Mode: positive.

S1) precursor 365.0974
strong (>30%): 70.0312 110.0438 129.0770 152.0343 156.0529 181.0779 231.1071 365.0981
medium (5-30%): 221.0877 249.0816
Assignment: No formula scored well. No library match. Elutes at 0.2 min.

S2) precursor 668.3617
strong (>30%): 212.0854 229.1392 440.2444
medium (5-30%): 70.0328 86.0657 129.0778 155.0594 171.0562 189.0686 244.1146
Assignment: No formula scored well. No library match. Elutes at 3.0 min.

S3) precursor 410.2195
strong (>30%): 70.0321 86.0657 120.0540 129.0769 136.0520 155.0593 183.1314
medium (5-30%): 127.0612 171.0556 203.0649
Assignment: No formula scored well. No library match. Elutes at 2.5 min.

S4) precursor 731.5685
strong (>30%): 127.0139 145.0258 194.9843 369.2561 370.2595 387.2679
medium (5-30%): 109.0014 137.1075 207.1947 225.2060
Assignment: Fragments with one fitting formula: 137.1075 C8H13N2+. No formula scored well. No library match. Elutes at 7.5 min.

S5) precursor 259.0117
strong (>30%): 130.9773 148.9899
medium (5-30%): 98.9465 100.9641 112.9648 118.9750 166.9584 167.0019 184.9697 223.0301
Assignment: Reads as inorganic or metal-containing ion. A better scan would help confirm this. Elutes at 4.5 min.

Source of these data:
Source given for the study: Skin microbe isolates
Instrument: impact HD
Preparation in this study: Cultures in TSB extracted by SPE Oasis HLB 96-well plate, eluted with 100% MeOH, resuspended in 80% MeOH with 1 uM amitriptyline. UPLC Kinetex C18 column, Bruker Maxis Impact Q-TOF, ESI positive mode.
Material: culture extract of skin isolate
Medium: TSB
Setting: human skin isolate
Extract: SPE HLB, 100% MeOH elution
Title: Human Skin Microbiome Isolates
